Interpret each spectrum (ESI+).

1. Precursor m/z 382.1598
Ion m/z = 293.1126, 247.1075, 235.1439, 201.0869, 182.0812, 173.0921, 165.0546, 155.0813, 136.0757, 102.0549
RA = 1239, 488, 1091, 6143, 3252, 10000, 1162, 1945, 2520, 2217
assignment = C14H17N2O5+ (loss of C3H7NO2), C13H15N2O3+ (loss of C4H9NO4), C13H19N2O2+ (loss of C4H5NO5), C8H13N2O4+ (loss of C9H11NO3), C9H12NO3+, C7H13N2O3+, C9H9O3+, C7H11N2O2+, C8H10NO+, C4H8NO2+
Annotation?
Tentatively Ala-Glu-Tyr, CC(N)C(=O)NC(CCC(=O)O)C(=O)NC(Cc1ccc(O)cc1)C(=O)O or a related isomer (C17H23N3O7, [M+H]+). (p = 0.52). Retention time: 7.6 min.
Candidates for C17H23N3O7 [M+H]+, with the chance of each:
  0.09 Ala-Glu-Tyr, CC(N)C(=O)NC(CCC(=O)O)C(=O)NC(Cc1ccc(O)cc1)C(=O)O
  0.06 Glu-Ala-Tyr, CC(NC(=O)C(N)CCC(=O)O)C(=O)NC(Cc1ccc(O)cc1)C(=O)O
  0.85 not listed

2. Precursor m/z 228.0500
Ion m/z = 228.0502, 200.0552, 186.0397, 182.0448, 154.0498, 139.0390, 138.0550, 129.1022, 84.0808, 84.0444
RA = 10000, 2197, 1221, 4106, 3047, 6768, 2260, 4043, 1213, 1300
assignment = C9H10NO6+ (precursor), C8H10NO5+ (loss of CO), C7H8NO5+ (loss of C2H2O), C8H8NO4+ (loss of CH2O2), C7H8NO3+ (loss of C2H2O3), C7H7O3+ (loss of C2H3NO3), C7H8NO2+ (loss of C2H2O4), -, -, C4H6NO+ (loss of C5H4O5)
Annotation?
C9H10NO6+; most likely C9H9NO6 as [M+H]+. No structure assigned. (p = 0.71). Retention time: 7.6 min.

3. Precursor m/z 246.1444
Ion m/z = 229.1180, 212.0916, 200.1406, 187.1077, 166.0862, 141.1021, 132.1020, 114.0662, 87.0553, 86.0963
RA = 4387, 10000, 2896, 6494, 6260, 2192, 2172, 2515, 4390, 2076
assignment = C10H17N2O4+ (loss of NH3), -, -, C8H15N2O3+ (loss of C2H5NO), C9H12NO2+ (loss of CH8N2O2), C7H13N2O+ (loss of C3H7NO3), C6H14NO2+ (loss of C4H6N2O2), C4H8N3O+ (loss of C6H12O3), C3H7N2O+ (loss of C7H13NO3), C5H12N+ (loss of C5H8N2O4)
What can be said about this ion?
C10H20N3O4+; most likely C10H19N3O4 as [M+H]+. No structure assigned. Class: Carboxylic acids and derivatives. (p = 0.96). Retention time: 7.6 min.
Candidates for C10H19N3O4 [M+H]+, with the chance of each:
  0.18 Asparaginyl-Isoleucine, CCC(C)C(NC(=O)C(N)CC(N)=O)C(=O)O
  0.04 Asn-Leu, CC(C)CC(NC(=O)C(N)CC(N)=O)C(=O)O
  0.78 not listed

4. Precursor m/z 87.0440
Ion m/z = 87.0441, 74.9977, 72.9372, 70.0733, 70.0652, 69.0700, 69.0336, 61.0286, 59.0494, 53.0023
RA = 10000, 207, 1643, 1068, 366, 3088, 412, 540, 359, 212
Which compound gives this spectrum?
Mass differences fit H2O to 69.0336, CO to 59.0494. By mass alone: 69.0336 C4H5O+, 61.0286 C2H5O2+, 59.0494 C3H7O+. Retention time: 7.6 min.

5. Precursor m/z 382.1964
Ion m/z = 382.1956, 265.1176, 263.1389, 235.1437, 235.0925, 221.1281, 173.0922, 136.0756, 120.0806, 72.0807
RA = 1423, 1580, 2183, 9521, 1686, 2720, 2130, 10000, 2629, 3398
assignment = C18H28N3O6+ (precursor), C13H17N2O4+ (loss of C5H11NO2), C14H19N2O3+ (loss of C4H9NO3), C13H19N2O2+ (loss of C5H9NO4), C8H15N2O6+ (loss of C10H13N), C12H17N2O2+ (loss of C6H11NO4), C7H13N2O3+, C8H10NO+, C8H10N+, C4H10N+
Which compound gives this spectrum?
C18H28N3O6+; most likely C18H27N3O6 as [M+H]+. No structure assigned. (p = 0.98). Retention time: 7.6 min.
Candidates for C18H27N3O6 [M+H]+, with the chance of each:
  0.30 Val-Tyr-Thr, CC(C)C(N)C(=O)NC(Cc1ccc(O)cc1)C(=O)NC(C(=O)O)C(C)O
  0.70 not listed

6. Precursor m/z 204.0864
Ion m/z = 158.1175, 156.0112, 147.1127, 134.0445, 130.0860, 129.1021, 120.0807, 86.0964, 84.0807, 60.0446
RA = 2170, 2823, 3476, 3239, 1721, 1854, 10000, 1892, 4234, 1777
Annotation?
C8H14NO5+; most likely C8H13NO5 as [M+H]+. No structure assigned. Retention time: 7.6 min.

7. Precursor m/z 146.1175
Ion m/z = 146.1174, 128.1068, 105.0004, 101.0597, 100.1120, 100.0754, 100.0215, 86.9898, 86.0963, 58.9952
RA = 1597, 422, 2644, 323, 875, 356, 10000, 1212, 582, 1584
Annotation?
Ion formula C7H16NO2+; adduct and structure open. Some main peaks are unassigned, so the spectrum may be mixed. Retention time: 7.6 min.

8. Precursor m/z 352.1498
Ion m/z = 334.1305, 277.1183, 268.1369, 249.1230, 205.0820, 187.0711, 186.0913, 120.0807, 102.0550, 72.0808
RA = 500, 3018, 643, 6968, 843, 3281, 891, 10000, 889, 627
assignment = -, C14H17N2O4+ (loss of C2H5NO2), -, C13H17N2O3+ (loss of C3H5NO3), C7H13N2O5+ (loss of C9H9NO), C7H11N2O4+ (loss of C9H11NO2), C12H12NO+ (loss of C4H10N2O5), C8H10N+, C4H8NO2+, C4H10N+
Identity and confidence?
Likely Phe-Glu-Gly, NC(Cc1ccccc1)C(=O)NC(CCC(=O)O)C(=O)NCC(=O)O or a close isomer (C16H21N3O6, [M+H]+). Class: Polypeptides. (p = 0.74). Retention time: 7.6 min.
Candidates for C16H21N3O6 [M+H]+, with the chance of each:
  0.74 Phe-Glu-Gly, NC(Cc1ccccc1)C(=O)NC(CCC(=O)O)C(=O)NCC(=O)O
  0.26 not listed

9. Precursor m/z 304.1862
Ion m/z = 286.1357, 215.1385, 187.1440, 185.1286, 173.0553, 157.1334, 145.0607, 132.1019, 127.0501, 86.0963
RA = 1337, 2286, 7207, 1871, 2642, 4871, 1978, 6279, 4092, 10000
assignment = -, C10H19N2O3+ (loss of C3H7NO2), C9H19N2O2+ (loss of C4H7NO3), C9H17N2O2+ (loss of C4H9NO3), C6H9N2O4+ (loss of C7H17NO), C8H17N2O+ (loss of C5H9NO4), C5H9N2O3+ (loss of C8H17NO2), C6H14NO2+ (loss of C7H12N2O3), C5H7N2O2+ (loss of C8H19NO3), C5H12N+
Best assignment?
C13H26N3O5+; most likely C13H25N3O5 as [M+H]+. No structure assigned. Class: Polypeptides. (p = 0.93). Retention time: 7.6 min.
Candidates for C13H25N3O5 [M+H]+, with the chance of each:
  0.23 Ile-Ala-Thr, CCC(C)C(N)C(=O)NC(C)C(=O)NC(C(=O)O)C(C)O
  0.04 Ile-Thr-Ala, CCC(C)C(N)C(=O)NC(C(=O)NC(C)C(=O)O)C(C)O
  0.73 not listed

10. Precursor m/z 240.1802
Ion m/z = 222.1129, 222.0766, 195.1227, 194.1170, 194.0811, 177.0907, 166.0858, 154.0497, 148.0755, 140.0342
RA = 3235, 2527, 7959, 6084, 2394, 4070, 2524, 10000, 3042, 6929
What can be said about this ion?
Ion formula C10H26NO5+; adduct and structure open. This scan alone may not settle the call. Some main peaks are unassigned, so the spectrum may be mixed. Retention time: 7.7 min.

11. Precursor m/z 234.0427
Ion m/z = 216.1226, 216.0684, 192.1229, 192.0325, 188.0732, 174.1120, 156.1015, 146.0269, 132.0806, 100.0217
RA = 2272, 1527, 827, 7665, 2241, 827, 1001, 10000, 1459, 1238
assignment = -, -, -, C6H10NO4S+ (loss of C2H2O), -, -, -, C5H8NO2S+ (loss of C3H4O3), -, C4H6NS+ (loss of C4H6O5)
Best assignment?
C8H12NO5S+; most likely C8H11NO5S as [M+H]+. No structure assigned. (p = 0.74). Retention time: 7.7 min.

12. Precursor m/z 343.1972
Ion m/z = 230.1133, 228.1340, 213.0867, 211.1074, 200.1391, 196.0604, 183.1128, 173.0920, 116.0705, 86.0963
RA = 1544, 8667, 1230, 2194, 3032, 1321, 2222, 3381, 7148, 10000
assignment = C9H16N3O4+ (loss of C6H11NO), C10H18N3O3+ (loss of C5H9NO2), C9H13N2O4+ (loss of C6H14N2O), C10H15N2O3+ (loss of C5H12N2O2), C9H18N3O2+ (loss of C6H9NO3), C9H10NO4+ (loss of C6H17N3O), C9H15N2O2+ (loss of C6H12N2O3), C7H13N2O3+ (loss of C8H14N2O2), C5H10NO2+, C5H12N+
What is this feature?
Tentatively Leu-Asn-Pro, CC(C)CC(N)C(=O)NC(CC(N)=O)C(=O)N1CCCC1C(=O)O or a related isomer (C15H26N4O5, [M+H]+). Class: Polypeptides. (p = 0.52). Retention time: 7.7 min.
Candidates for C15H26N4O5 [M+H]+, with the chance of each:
  0.52 Leu-Asn-Pro, CC(C)CC(N)C(=O)NC(CC(N)=O)C(=O)N1CCCC1C(=O)O
  0.08 Ile-Asn-Pro, CCC(C)C(N)C(=O)NC(CC(N)=O)C(=O)N1CCCC1C(=O)O
  0.40 not listed

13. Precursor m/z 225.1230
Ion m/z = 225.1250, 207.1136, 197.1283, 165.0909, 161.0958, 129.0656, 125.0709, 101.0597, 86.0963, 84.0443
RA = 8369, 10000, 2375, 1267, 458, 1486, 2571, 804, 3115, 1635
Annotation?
Formula candidates: C11H17N2O3+ (score 0.94, explains 78%). If right, neutral C11H16N2O3, [M+H]+. If C11H17N2O3+: fragments: 207.1136 C11H15N2O2+, 197.1283 C10H17N2O2+, 165.0909 C10H13O2+, 129.0656 C5H9N2O2+, 125.0709 C6H9N2O+, 101.0597 C5H9O2+, 86.0963 C5H12N+, 84.0443 C4H6NO+. Mass differences fit H2O to 207.1136, CO to 197.1283. Retention time: 7.7 min.

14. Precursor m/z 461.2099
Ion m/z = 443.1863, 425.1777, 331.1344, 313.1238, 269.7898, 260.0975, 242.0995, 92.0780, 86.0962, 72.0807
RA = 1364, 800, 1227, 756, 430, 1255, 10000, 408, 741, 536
assignment = -, -, C10H23N2O10+ (loss of C8H11Na), C10H21N2O9+ (loss of C8H13NaO), -, C7H18NO9+, C9H17NNaO5+, -, C5H12N+, C4H10N+
Identity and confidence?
Likely pantothenic acid, CC(C)(CO)C(O)C(=O)NCCC(=O)O (C9H17NO5, [2M+Na]+). Another ion of the same compound would help confirm this. (p = 0.83). Retention time: 7.7 min.

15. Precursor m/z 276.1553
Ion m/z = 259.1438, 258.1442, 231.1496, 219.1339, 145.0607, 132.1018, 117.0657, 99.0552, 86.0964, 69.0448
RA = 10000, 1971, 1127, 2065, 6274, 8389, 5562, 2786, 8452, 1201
assignment = -, C11H20N3O4+ (loss of H2O), -, C9H19N2O4+ (loss of C2H3NO), C5H9N2O3+ (loss of C6H13NO2), C6H14NO2+ (loss of C5H8N2O3), C4H9N2O2+ (loss of C7H13NO3), C4H7N2O+ (loss of C7H15NO4), C5H12N+ (loss of C6H10N2O5), C3H5N2+
Identity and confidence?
C11H22N3O5+; most likely C11H21N3O5 as [M+H]+. No structure assigned. Class: Carboxylic acids and derivatives. (p = 0.96). Retention time: 7.7 min.
Candidates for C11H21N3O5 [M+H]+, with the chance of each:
  0.41 Gly-Ser-Leu, CC(C)CC(NC(=O)C(CO)NC(=O)CN)C(=O)O
  0.06 Gly-Ser-Ile, CCC(C)C(NC(=O)C(CO)NC(=O)CN)C(=O)O
  0.53 not listed

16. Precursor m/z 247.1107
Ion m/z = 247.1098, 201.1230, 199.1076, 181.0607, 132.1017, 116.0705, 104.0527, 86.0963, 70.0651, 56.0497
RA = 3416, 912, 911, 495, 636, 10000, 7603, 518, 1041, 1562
assignment = C10H19N2O3S+ (precursor), C9H17N2O3+ (loss of CH2S), C9H15N2O3+ (loss of CH4S), -, C6H14NO2+ (loss of C4H5NOS), C5H10NO2+ (loss of C5H9NOS), C4H10NS+ (loss of C6H9NO3), C5H12N+ (loss of C5H7NO3S), C4H8N+ (loss of C6H11NO3S), C3H6N+ (loss of C7H13NO3S)
Annotation?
Likely Methionylproline, CSCCC(N)C(=O)N1CCCC1C(=O)O or a close isomer (C10H18N2O3S, [M+H]+). Class: Carboxylic acids and derivatives. (p = 0.75). Retention time: 7.7 min.
Candidates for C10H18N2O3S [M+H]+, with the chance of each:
  0.75 Methionylproline, CSCCC(N)C(=O)N1CCCC1C(=O)O
  0.25 not listed

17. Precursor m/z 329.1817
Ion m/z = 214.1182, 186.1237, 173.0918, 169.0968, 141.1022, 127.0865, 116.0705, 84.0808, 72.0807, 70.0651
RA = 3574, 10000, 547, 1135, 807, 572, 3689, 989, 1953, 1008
assignment = C9H16N3O3+ (loss of C5H9NO2), C8H16N3O2+ (loss of C6H9NO3), C7H13N2O3+ (loss of C7H12N2O2), C8H13N2O2+ (loss of C6H12N2O3), C7H13N2O+ (loss of C7H12N2O4), C6H11N2O+, C5H10NO2+, C5H10N+, C4H10N+, C4H8N+
What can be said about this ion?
Tentatively Asn-Val-Pro, CC(C)C(NC(=O)C(N)CC(N)=O)C(=O)N1CCCC1C(=O)O or a related isomer (C14H24N4O5, [M+H]+). Class: Carboxylic acids and derivatives. (p = 0.59). Retention time: 7.7 min.
Candidates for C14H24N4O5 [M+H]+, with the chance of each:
  0.59 Asn-Val-Pro, CC(C)C(NC(=O)C(N)CC(N)=O)C(=O)N1CCCC1C(=O)O
  0.41 not listed

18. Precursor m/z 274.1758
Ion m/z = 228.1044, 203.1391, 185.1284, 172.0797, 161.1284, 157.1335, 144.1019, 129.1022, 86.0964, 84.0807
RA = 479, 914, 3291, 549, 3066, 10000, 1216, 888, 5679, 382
assignment = -, C9H19N2O3+ (loss of C3H5NO), C9H17N2O2+ (loss of C3H7NO2), -, C7H17N2O2+ (loss of C5H7NO2), C8H17N2O+ (loss of C4H7NO3), C7H14NO2+ (loss of C5H10N2O2), C6H13N2O+ (loss of C6H11NO3), C5H12N+ (loss of C7H12N2O4), -
Identity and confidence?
C12H24N3O4+; most likely C12H23N3O4 as [M+H]+. No structure assigned. Class: Polypeptides. (p = 0.95). Retention time: 7.7 min.
Candidates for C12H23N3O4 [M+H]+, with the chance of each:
  0.13 Ile-Ala-Ala, CCC(C)C(N)C(=O)NC(C)C(=O)NC(C)C(=O)O
  0.07 Leu-Ala-Ala, CC(C)CC(N)C(=O)NC(C)C(=O)NC(C)C(=O)O
  0.05 Ala-Ile-Ala, CCC(C)C(NC(=O)C(C)N)C(=O)NC(C)C(=O)O
  0.03 Ala-Leu-Ala, CC(C)CC(NC(=O)C(C)N)C(=O)NC(C)C(=O)O
  0.72 not listed

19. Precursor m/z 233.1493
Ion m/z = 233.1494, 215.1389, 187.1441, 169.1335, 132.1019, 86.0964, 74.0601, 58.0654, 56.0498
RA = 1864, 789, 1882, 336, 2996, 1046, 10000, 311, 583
assignment = C10H21N2O4+ (precursor), C10H19N2O3+ (loss of H2O), C9H19N2O2+ (loss of CH2O2), -, C6H14NO2+ (loss of C4H7NO2), C5H12N+ (loss of C5H9NO4), C3H8NO+ (loss of C7H13NO3), -, C3H6N+ (loss of C7H15NO4)
What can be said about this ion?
C10H21N2O4+; most likely C10H20N2O4 as [M+H]+. No structure assigned. Class: Carboxylic acids and derivatives. (p = 0.99). Retention time: 7.7 min.
Candidates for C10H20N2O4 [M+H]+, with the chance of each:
  0.30 Threonylleucine, CC(C)CC(NC(=O)C(N)C(C)O)C(=O)O
  0.10 Thr-Ile, CCC(C)C(NC(=O)C(N)C(C)O)C(=O)O
  0.60 not listed

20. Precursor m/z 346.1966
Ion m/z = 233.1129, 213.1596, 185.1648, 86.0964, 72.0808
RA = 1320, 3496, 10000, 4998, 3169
assignment = C9H17N2O5+ (loss of C6H11NO), C11H21N2O2+ (loss of C4H7NO4), C10H21N2O+ (loss of C5H7NO5), C5H12N+, C4H10N+
Annotation?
C15H28N3O6+; most likely C15H27N3O6 as [M+H]+. No structure assigned. Class: Polypeptides. (p = 0.98). Retention time: 7.7 min.
Candidates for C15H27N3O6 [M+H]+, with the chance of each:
  0.30 Leu-Val-Asp, CC(C)CC(N)C(=O)NC(C(=O)NC(CC(=O)O)C(=O)O)C(C)C
  0.10 Ile-Val-Asp, CCC(C)C(N)C(=O)NC(C(=O)NC(CC(=O)O)C(=O)O)C(C)C
  0.60 not listed

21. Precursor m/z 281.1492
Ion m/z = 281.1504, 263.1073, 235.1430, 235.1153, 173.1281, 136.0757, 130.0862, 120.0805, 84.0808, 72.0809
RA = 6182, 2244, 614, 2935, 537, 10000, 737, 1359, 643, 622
assignment = C14H21N2O4+ (precursor), -, -, -, C8H17N2O2+ (loss of C6H4O2), C8H10NO+ (loss of C6H11NO3), C6H12NO2+ (loss of C8H9NO2), C8H10N+ (loss of C6H11NO4), C5H10N+ (loss of C9H11NO4), C4H10N+
Identity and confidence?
Likely Tyrosyl-Valine, CC(C)C(NC(=O)C(N)Cc1ccc(O)cc1)C(=O)O or a close isomer (C14H20N2O4, [M+H]+). Class: Carboxylic acids and derivatives. This scan alone may not settle the call. (p = 0.72). Retention time: 7.8 min.
Candidates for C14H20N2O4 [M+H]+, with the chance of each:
  0.26 Tyrosyl-Valine, CC(C)C(NC(=O)C(N)Cc1ccc(O)cc1)C(=O)O
  0.74 not listed

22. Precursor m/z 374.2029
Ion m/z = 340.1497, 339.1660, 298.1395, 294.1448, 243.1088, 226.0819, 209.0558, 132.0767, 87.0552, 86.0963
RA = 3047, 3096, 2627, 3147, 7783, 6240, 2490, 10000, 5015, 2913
assignment = -, C15H23N4O5+ (loss of H2O + NH3), C13H20N3O5+ (loss of C2H8N2O), C14H20N3O4+ (loss of CH8N2O2), C9H15N4O4+ (loss of C6H13NO2), C9H12N3O4+ (loss of C6H16N2O2), -, C4H10N3O2+, C3H7N2O+, C5H12N+
Annotation?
Tentatively Asn-Gln-Ile, CCC(C)C(NC(=O)C(CCC(N)=O)NC(=O)C(N)CC(N)=O)C(=O)O or a related isomer (C15H27N5O6, [M+H]+). Class: Polypeptides. (p = 0.51). Retention time: 7.8 min.
Candidates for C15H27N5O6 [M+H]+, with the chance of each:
  0.20 Asn-Gln-Ile, CCC(C)C(NC(=O)C(CCC(N)=O)NC(=O)C(N)CC(N)=O)C(=O)O
  0.11 Asn-Gln-Leu, CC(C)CC(NC(=O)C(CCC(N)=O)NC(=O)C(N)CC(N)=O)C(=O)O
  0.69 not listed

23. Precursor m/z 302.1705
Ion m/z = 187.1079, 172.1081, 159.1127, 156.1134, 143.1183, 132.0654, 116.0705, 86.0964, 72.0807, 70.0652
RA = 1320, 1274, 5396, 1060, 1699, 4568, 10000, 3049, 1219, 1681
assignment = C8H15N2O3+ (loss of C5H9NO2), C7H14N3O2+ (loss of C6H10O3), C7H15N2O2+ (loss of C6H9NO3), C7H14N3O+ (loss of C6H10O4), C7H15N2O+ (loss of C6H9NO4), C5H10NO3+ (loss of C8H14N2O2), C5H10NO2+ (loss of C8H14N2O3), C5H12N+, C4H10N+, C4H8N+
Which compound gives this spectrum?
Tentatively Ser-Val-Pro, CC(C)C(NC(=O)C(N)CO)C(=O)N1CCCC1C(=O)O or a related isomer (C13H23N3O5, [M+H]+). (p = 0.63). Retention time: 7.8 min.
Candidates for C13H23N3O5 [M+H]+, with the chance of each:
  0.63 Ser-Val-Pro, CC(C)C(NC(=O)C(N)CO)C(=O)N1CCCC1C(=O)O
  0.37 not listed

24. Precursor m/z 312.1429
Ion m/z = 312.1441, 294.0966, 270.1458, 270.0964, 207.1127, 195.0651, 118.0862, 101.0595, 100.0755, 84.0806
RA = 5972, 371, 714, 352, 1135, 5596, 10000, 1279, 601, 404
assignment = C15H22NO6+ (precursor), -, -, -, -, C10H11O4+ (loss of C5H11NO2), C5H12NO2+ (loss of C10H10O4), C5H9O2+, C5H10NO+, C5H10N+
Which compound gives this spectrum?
Tentative composition C15H22NO6+. (p = 0.66). Retention time: 7.8 min.

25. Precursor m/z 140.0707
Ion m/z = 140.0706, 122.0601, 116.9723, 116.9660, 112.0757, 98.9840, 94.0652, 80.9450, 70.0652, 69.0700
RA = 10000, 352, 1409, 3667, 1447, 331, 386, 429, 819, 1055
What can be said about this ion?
Tentative composition C7H10NO2+. Retention time: 7.8 min.

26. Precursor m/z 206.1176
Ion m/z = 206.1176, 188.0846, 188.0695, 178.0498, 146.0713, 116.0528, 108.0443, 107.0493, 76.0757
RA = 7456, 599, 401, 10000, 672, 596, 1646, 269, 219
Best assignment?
Tentative composition C12H16NO2+. Another ion of the same compound would help confirm this. Retention time: 7.8 min.

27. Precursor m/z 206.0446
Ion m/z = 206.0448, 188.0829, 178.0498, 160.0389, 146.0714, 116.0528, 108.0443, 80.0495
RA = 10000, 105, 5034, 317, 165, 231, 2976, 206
assignment = C10H8NO4+ (precursor), -, C9H8NO3+ (loss of CO), C9H6NO2+ (loss of CH2O2), -, -, C6H6NO+ (loss of C4H2O3), -
What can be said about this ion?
Tentatively xanthurenic acid, O=C(O)c1cc(O)c2cccc(O)c2n1 (C10H7NO4, [M+H]+). Class: Quinolines and derivatives. (p = 0.64). Retention time: 7.8 min.
Candidates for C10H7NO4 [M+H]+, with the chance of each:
  0.64 xanthurenic acid, O=C(O)c1cc(O)c2cccc(O)c2n1
  0.36 not listed

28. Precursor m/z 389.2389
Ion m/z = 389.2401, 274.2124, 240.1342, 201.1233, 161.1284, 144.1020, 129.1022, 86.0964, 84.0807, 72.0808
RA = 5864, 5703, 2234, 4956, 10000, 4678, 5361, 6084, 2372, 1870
assignment = C17H33N4O6+ (precursor), C13H28N3O3+ (loss of C4H5NO3), C11H18N3O3+ (loss of C6H15NO3), C9H17N2O3+ (loss of C8H16N2O3), C7H17N2O2+, C7H14NO2+, C6H13N2O+, C5H12N+, C5H10N+, C4H10N+
What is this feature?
C17H33N4O6+; most likely C17H32N4O6 as [M+H]+. No structure assigned. Class: Polypeptides. This scan alone may not settle the call. (p = 0.86). Retention time: 7.8 min.

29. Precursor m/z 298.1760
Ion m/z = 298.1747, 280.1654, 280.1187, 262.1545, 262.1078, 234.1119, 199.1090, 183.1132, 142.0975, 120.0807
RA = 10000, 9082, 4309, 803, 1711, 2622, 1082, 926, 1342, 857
assignment = C14H24N3O4+ (precursor), C14H22N3O3+ (loss of H2O), -, C14H20N3O2+ (loss of 2 H2O), -, C13H16NO3+ (loss of CH8N2O), -, C9H15N2O2+ (loss of C5H9NO2), C6H12N3O+ (loss of C8H12O3), C8H10N+ (loss of C6H14N2O4)
Identity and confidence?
Tentative composition C14H24N3O4+. (p = 0.51). Retention time: 7.8 min.

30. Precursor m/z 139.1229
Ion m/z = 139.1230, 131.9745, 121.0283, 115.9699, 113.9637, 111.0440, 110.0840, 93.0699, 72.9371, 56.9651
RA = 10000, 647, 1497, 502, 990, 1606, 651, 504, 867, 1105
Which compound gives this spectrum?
Tentative composition C8H15N2+. This scan alone may not settle the call. Retention time: 7.8 min.

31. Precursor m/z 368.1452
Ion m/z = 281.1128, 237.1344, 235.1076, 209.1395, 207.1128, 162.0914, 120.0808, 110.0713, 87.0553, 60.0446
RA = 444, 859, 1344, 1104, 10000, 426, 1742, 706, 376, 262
assignment = C13H17N2O5+ (loss of C3H5NO2), -, C12H15N2O3+ (loss of C4H7NO4), -, C11H15N2O2+ (loss of C5H7NO5), C10H12NO+, C8H10N+, C5H8N3+, -, -
Identity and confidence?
Likely Ser-Phe-Asp, NC(CO)C(=O)NC(Cc1ccccc1)C(=O)NC(CC(=O)O)C(=O)O or a close isomer (C16H21N3O7, [M+H]+). Class: Polypeptides. (p = 0.74). Retention time: 7.8 min.
Candidates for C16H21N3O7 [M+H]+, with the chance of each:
  0.74 Ser-Phe-Asp, NC(CO)C(=O)NC(Cc1ccccc1)C(=O)NC(CC(=O)O)C(=O)O
  0.26 not listed

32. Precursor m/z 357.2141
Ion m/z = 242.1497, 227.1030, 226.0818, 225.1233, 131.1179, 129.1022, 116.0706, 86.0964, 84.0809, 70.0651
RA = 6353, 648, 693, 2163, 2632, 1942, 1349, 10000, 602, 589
assignment = C11H20N3O3+ (loss of C5H9NO2), C10H15N2O4+ (loss of C6H14N2O), C9H12N3O4+ (loss of C7H17NO), C11H17N2O3+ (loss of C5H12N2O2), C6H15N2O+, C6H13N2O+, C5H10NO2+, C5H12N+, C5H10N+, C4H8N+
Annotation?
Tentatively Ile-Gln-Pro, CCC(C)C(N)C(=O)NC(CCC(N)=O)C(=O)N1CCCC1C(=O)O or a related isomer (C16H28N4O5, [M+H]+). Class: Carboxylic acids and derivatives. (p = 0.51). Retention time: 7.8 min.

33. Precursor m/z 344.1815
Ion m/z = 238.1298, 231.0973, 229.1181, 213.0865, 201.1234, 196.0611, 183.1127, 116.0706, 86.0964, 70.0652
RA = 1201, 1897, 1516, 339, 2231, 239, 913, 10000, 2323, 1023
assignment = -, C9H15N2O5+ (loss of C6H11NO), C10H17N2O4+ (loss of C5H9NO2), -, C9H17N2O3+ (loss of C6H9NO3), -, C9H15N2O2+ (loss of C6H11NO4), C5H10NO2+, C5H12N+, C4H8N+
Annotation?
Tentatively Leu-Asp-Pro, CC(C)CC(N)C(=O)NC(CC(=O)O)C(=O)N1CCCC1C(=O)O or a related isomer (C15H25N3O6, [M+H]+). Class: Polypeptides. (p = 0.52). Retention time: 7.8 min.
Candidates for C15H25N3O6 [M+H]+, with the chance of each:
  0.18 Ile-Asp-Pro, CCC(C)C(N)C(=O)NC(CC(=O)O)C(=O)N1CCCC1C(=O)O
  0.17 Leu-Asp-Pro, CC(C)CC(N)C(=O)NC(CC(=O)O)C(=O)N1CCCC1C(=O)O
  0.65 not listed

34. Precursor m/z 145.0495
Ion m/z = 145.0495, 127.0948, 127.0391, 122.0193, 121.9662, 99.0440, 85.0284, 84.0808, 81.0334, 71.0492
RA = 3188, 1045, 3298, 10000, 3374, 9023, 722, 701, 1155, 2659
assignment = C6H9O4+ (precursor), -, C6H7O3+ (loss of H2O), -, -, C5H7O2+ (loss of CH2O2), C4H5O2+ (loss of C2H4O2), -, C5H5O+ (loss of CH2O2 + H2O), C4H7O+ (loss of C2H2O3)
What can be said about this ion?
Ion formula C6H9O4+; adduct and structure open. This scan alone may not settle the call. (p = 0.97). Retention time: 7.9 min.

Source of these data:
Organism: Homo sapiens
Preparation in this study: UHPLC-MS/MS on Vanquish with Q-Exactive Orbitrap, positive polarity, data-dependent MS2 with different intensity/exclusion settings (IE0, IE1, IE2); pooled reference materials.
Extract: wet
Material: stool
Method: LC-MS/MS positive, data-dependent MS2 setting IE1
Treatment: omnivore diet
Dataset: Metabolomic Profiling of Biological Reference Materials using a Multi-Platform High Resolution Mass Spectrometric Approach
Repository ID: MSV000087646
